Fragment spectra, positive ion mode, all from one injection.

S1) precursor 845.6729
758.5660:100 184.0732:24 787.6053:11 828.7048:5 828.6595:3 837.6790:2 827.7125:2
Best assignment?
Best ion formula, uncertain: C47H94N2O8P+. RT = 9.0 min.
Peak assignments: 758.5660 = C42H81NO8P+ (loss of C5H13N); 184.0732 = C5H15NO4P+

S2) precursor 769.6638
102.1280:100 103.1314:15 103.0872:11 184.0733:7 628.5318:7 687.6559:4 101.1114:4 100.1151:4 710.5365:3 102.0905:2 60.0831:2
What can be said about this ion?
Small ions: 103.0872 C4H11N2O+, 102.1280 C6H16N+. RT = 9.1 min

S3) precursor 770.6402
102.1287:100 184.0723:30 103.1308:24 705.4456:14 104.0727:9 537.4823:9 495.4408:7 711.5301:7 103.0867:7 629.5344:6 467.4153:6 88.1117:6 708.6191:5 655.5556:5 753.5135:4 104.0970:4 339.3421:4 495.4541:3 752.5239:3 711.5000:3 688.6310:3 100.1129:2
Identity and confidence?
Small ions: 103.0867 C4H11N2O+, 88.1117 C5H14N+. RT = 9.1 min

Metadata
Sample origin: Homo sapiens
Method: positive mode
Clinical group: Sudden Infant Death Syndrome
Material: postmortem serum
Study: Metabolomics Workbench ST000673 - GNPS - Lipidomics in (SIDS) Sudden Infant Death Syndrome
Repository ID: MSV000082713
